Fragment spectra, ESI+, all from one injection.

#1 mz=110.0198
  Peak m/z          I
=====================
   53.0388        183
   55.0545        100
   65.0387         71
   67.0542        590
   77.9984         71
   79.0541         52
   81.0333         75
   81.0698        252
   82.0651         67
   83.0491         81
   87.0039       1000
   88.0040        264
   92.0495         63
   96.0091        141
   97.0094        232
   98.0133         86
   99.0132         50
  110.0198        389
Probably not a sample metabolite as such: magnesium adduct ion, MgC2H4N3O+. This scan alone may not settle the call. Confidence 0.89. It comes off at 445 s.

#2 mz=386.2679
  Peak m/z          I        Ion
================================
   81.0697        102    C6H9+
   95.0853        131   C7H11+
  107.0854        107   C8H11+
  119.0853         85   C9H11+
  121.1010         93
  145.1009         94  C11H13+
  170.1171        410 C9H16NO2+
  173.1321        285  C13H17+
  175.1477        119  C13H19+
  187.1477        172 C14H19+ (loss of C10H17NO3)
  191.1790        151 C14H23+ (loss of C10H13NO3)
  196.0964        125 C10H14NO3+ (loss of C14H22)
  196.1330        248 C11H18NO2+ (loss of C13H18O)
  199.1478         94 C15H19+ (loss of C9H17NO3)
  214.1069        830
  247.1662        205
  368.2578        571 C24H34NO2+ (loss of H2O)
  386.2686       1000 C24H36NO3+ (precursor)
Likely formula C24H35NO3 ([M+H]+, ion C24H36NO3+). Confidence 0.81. It comes off at 453 s.

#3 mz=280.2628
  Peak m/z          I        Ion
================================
   57.0700        217    C4H9+
   67.0542        339    C5H7+
   69.0698        476    C5H9+
   81.0697        677 C6H9+ (loss of C12H25NO)
   83.0853        508 C6H11+ (loss of C12H23NO)
   95.0853        772 C7H11+ (loss of C11H23NO)
   97.1010        382 C7H13+ (loss of C11H21NO)
  109.1010        594 C8H13+ (loss of C10H21NO)
  121.1009        236
  123.1166        319 C9H15+ (loss of C9H19NO)
  133.1009        255 C10H13+ (loss of C8H21NO)
  135.1165        208 C10H15+ (loss of C8H19NO)
  147.1165        214 C11H15+ (loss of C7H19NO)
  149.1322        199 C11H17+ (loss of C7H17NO)
  161.1320        206
  245.2258        725 C18H29+ (loss of H2O + NH3)
  263.2364       1000 C18H31O+ (loss of NH3)
  280.2628        945 C18H34NO+ (precursor)
Tentatively the lipid FA 18:2 amide (C18H33NO, [M+H]+). Confidence 0.66. It comes off at 448 s.

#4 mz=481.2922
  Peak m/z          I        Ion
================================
   57.0701         12    C4H9+
   69.0698         25    C5H9+
   81.0697         14    C6H9+
   89.0597         22
   95.0851         14   C7H11+
  123.0414         14 C5H8NaO2+
  133.0856         16
  164.1067         30
  194.1165         12
  228.0992         27 C11H16O5+•
  283.1751         12
  353.2368         16
  354.2043         16
  355.2230         56 C21H32NaO3+ (loss of C7H10O2)
  372.2208         17
  437.3041         13
  463.2811         41 C28H40NaO4+ (loss of H2O)
  481.2893       1000 C28H42NaO5+ (precursor)
Best ion formula, uncertain: C28H42NaO5+. This ion alone may not settle the call. Confidence 0.72. It comes off at 449 s.

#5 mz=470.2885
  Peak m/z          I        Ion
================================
   69.0698         32
  200.1065        378 C13H14NO+
  218.1170       1000 C13H16NO2+
  219.1205         76
  268.1326        185 C17H18NO2+
  286.1432         81 C17H20NO3+ (loss of C11H20O2)
  304.1535        195 C17H22NO4+ (loss of C11H18O)
Best ion formula, uncertain: C28H40NO5+. Confidence 0.51. It comes off at 455 s.

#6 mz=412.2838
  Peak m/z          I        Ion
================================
   69.0698        151    C5H9+
   95.0853         58   C7H11+
  109.1010         63   C8H13+
  143.0853         93  C11H11+
  170.1171        172 C9H16NO2+
  182.1171        677 C10H16NO2+
  196.0962         94 C10H14NO3+
  196.1330         70 C11H18NO2+
  213.1633        140 C16H21+ (loss of C10H17NO3)
  214.1068       1000
  215.1102         71
  217.1945         86 C16H25+ (loss of C10H13NO3)
  224.1640         65 C13H22NO2+ (loss of C13H16O)
  225.1633        105 C17H21+ (loss of C9H17NO3)
  231.1737         90 C16H23O+ (loss of C10H15NO2)
  384.2891         90 C25H38NO2+ (loss of CO)
  394.2731        255 C26H36NO2+ (loss of H2O)
  412.2834        575 C26H38NO3+ (precursor)
The ion is C26H38NO3+. Class: Prenol lipids. Confidence 0.99. It comes off at 456 s.

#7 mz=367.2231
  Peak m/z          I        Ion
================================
  177.0518        858 C8H10NaO3+ (loss of C14H22)
  178.0552         41
  367.2232       1000 C22H32NaO3+ (precursor)
Best ion formula, uncertain: C22H32NaO3+. Class: Prenol lipids. Confidence 0.81. It comes off at 449 s.
Possible structures for C22H32O3 [M+Na]+ (probability): Tricycloalternarene 4a, COC1CCC(=O)C2=C1OC1(C)CC=C(C(C)CCC=C(C)C)C1C2 (0.19) | Tricycloalternarene 4b, COC1CCC2=C(CC3C(C(C)CCC=C(C)C)=CCC3(C)O2)C1=O (0.16) | something else (0.65)

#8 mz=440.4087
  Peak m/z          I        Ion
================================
   62.0601        167  C2H8NO+
   69.0698        110    C5H9+
   81.0697        148    C6H9+
   95.0853         94   C7H11+
  102.0911        163 C5H12NO+
  105.0697        121    C8H9+
  107.0853        130   C8H11+
  145.1009        150  C11H13+
  178.0857        131
  196.0964        352
  201.1633        768  C15H21+
  283.2624        439 C18H35O2+ (loss of C9H19NO)
  300.2888        116 C18H38NO2+ (loss of C9H16O)
  332.1845        115
  340.3199        682 C21H42NO2+ (loss of C6H12O)
  382.2365        194
  400.2469        395
  440.4084       1000 C27H54NO3+ (precursor)
Best ion formula, uncertain: C27H54NO3+. Confidence 0.56. It comes off at 448 s.
Possible structures for C27H53NO3 [M+H]+ (probability): CCCCCCCCCCCCCCCC(=O)OCCN1C(C)(C)CC(O)CC1(C)C (in silico) (0.14) | something else (0.86)

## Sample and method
Source: Alternaria
Instrument: Q Exactive
This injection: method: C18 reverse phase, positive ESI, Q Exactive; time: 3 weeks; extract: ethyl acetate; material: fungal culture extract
Title: Chemical and Genetic Fungal Diversity
Tags: LCMS, ALTERNARIA
